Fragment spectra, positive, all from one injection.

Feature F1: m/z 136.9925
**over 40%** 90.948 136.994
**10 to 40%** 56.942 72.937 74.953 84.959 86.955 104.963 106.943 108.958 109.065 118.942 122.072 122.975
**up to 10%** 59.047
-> Reads as inorganic or metal-containing ion. RT 191 s.

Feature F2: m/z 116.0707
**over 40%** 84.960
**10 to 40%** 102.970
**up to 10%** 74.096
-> The ion is C5H10NO2+. Some main peaks are unassigned, so the spectrum may be mixed. RT 191 s.

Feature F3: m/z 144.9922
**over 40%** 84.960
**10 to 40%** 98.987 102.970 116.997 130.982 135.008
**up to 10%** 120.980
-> Reads as inorganic or metal-containing ion. RT 191 s.

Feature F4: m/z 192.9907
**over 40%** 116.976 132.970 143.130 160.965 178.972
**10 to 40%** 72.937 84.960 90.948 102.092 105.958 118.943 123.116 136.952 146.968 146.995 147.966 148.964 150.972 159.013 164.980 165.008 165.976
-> Reads as inorganic or metal-containing ion. RT 192 s.

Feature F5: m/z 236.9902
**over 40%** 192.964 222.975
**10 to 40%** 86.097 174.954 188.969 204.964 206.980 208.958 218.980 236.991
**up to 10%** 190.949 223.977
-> Reads as inorganic or metal-containing ion. RT 191 s.

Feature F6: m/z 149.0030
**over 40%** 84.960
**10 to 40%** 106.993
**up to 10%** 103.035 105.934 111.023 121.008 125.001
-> Probably not a sample metabolite as such: calcium adduct ion, CaC5H5N2O+. RT 186 s.

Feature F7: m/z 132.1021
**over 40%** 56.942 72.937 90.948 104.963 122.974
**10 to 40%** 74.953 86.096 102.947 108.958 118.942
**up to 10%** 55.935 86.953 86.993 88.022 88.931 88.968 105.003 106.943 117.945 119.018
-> Reads as inorganic or metal-containing ion. RT 188 s.

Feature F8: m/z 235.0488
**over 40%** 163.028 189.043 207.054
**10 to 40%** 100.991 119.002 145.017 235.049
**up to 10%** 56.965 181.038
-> Reads as metal adduct ion. RT 189 s.

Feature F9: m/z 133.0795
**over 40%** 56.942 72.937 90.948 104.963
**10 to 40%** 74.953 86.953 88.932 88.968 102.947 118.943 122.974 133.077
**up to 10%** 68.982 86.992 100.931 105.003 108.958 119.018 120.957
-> Reads as inorganic or metal-containing ion. RT 185 s.

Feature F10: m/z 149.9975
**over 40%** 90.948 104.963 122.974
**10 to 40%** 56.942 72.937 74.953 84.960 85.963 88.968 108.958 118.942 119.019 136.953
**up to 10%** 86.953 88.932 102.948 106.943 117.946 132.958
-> Reads as inorganic or metal-containing ion. RT 192 s.

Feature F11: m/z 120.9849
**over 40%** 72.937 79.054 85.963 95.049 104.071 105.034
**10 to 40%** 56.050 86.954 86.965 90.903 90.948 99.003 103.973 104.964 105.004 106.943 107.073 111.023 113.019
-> No formula scored well. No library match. RT 183 s.

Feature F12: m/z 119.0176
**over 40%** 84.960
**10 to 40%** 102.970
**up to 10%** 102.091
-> Reads as inorganic or metal-containing ion. RT 185 s.

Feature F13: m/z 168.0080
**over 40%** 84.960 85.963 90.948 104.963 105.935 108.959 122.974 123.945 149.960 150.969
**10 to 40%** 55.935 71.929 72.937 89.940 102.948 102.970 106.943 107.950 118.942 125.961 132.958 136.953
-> Reads as inorganic or metal-containing ion. RT 192 s.

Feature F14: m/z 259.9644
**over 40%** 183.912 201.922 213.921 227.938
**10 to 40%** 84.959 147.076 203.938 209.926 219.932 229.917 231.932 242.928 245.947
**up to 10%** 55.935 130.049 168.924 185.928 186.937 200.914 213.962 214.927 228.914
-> Reads as inorganic or metal-containing ion. RT 186 s.

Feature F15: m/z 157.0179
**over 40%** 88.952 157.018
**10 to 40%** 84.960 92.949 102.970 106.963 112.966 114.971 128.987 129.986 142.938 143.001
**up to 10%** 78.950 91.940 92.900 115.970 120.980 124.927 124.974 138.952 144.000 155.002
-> Reads as inorganic or metal-containing ion. RT 183 s.

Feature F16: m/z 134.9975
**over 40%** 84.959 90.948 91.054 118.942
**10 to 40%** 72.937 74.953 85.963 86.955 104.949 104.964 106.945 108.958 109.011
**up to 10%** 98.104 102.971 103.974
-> Reads as inorganic or metal-containing ion. RT 182 s.

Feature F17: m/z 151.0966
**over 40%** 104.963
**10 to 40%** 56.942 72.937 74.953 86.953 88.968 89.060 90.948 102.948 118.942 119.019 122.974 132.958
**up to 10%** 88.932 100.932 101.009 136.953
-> Reads as inorganic or metal-containing ion. RT 189 s.

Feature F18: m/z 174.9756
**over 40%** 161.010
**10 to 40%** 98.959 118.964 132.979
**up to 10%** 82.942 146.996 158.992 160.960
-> Reads as inorganic or metal-containing ion. RT 192 s.

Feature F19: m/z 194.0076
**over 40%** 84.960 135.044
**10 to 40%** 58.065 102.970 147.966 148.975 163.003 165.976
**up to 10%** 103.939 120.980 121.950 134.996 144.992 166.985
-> Reads as inorganic or metal-containing ion. RT 188 s.

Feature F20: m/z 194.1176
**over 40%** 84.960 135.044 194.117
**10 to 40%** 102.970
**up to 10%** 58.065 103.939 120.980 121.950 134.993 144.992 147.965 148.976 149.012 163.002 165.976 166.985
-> The ion is C11H16NO2+. This scan alone may not settle the call. RT 188 s.

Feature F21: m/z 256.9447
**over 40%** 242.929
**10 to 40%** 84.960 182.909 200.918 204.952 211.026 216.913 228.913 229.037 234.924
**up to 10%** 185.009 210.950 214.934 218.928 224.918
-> Reads as inorganic or metal-containing ion. RT 190 s.

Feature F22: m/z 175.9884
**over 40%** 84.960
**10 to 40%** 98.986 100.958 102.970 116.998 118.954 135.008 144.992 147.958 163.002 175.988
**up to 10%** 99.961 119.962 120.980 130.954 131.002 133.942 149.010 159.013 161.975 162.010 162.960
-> Reads as inorganic or metal-containing ion. RT 189 s.

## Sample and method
Source: Mus musculus
MS platform: Q Exactive HF
Study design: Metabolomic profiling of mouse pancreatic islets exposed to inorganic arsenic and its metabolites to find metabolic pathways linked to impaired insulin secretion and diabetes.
Sample metadata: material: pancreatic islets
Study: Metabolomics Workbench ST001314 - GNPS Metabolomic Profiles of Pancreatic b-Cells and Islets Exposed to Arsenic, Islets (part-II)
